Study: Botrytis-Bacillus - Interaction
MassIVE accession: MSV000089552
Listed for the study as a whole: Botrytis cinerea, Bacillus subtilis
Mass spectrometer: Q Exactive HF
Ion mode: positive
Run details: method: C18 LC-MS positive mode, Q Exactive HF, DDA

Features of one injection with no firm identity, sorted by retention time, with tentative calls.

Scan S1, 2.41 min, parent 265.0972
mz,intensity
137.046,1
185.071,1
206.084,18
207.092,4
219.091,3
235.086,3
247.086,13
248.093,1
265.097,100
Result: Likely Perlolyrine, OCc1ccc(-c2nccc3c2[nH]c2ccccc23)o1 (C16H12N2O2, [M+H]+).
Chance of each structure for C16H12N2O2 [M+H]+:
  Perlolyrine, OCc1ccc(-c2nccc3c2[nH]c2ccccc23)o1: 73%
  something else: 27%
Annotated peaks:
  185.071 C11H9N2O+
  206.084 C14H10N2+•
  207.092 C14H11N2+
  219.091 C15H11N2+
  235.086 C15H11N2O+
  247.086 C16H11N2O+
  265.097 C16H13N2O2+ precursor

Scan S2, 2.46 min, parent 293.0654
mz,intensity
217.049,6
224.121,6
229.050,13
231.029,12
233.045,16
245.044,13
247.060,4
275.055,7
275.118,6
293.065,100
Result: Mass differences fit H2O to 275.055, CH2O2 to 247.060, C2H4O2 to 233.045, CH2O2 + H2O to 229.050.

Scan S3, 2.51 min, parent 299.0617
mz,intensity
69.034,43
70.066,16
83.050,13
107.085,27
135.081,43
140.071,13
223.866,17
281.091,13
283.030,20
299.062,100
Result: Small ions: 83.050 C5H7O+.

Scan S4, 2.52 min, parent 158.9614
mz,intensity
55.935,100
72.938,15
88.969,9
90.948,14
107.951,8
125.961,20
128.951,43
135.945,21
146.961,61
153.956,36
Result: Reads as inorganic or metal-containing ion.

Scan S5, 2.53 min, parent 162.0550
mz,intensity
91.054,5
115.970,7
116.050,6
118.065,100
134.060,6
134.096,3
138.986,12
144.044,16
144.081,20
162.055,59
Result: Tentatively Indole-3-carboxylic acid, O=C(O)c1c[nH]c2ccccc12 (C9H7NO2, [M+H]+).
Chance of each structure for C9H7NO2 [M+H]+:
  Indole-3-carboxylic acid, O=C(O)c1c[nH]c2ccccc12: 56%
  Indole-2-carboxylic acid, O=C(O)c1cc2ccccc2[nH]1: 3%
  something else: 41%
Annotated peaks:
  91.054 C7H7+
  116.050 C8H6N+
  118.065 C8H8N+
  134.060 C8H8NO+
  144.044 C9H6NO+
  162.055 C9H8NO2+ precursor

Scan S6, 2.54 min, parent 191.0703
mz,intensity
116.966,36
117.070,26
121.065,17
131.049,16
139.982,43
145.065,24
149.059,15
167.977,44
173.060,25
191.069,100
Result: Mass differences fit H2O to 173.060, CH2O2 to 145.065, C2H4O2 to 131.049, C2H2O3 to 117.070. Small ions: 145.065 C10H9O+, 117.070 C9H9+.

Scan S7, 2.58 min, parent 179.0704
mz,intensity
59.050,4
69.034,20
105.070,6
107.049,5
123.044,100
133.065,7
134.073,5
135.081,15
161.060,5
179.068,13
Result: Ion C10H11O3+, likely [M+H]+ of C10H10O3; structure open.
Annotated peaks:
  69.034 C4H5O+
  105.070 C8H9+
  107.049 C7H7O+
  123.044 C7H7O2+
  133.065 C9H9O+
  135.081 C9H11O+
  161.060 C10H9O2+

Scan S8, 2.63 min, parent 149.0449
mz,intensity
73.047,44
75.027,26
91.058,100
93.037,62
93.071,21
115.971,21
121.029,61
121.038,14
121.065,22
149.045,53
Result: No annotation.
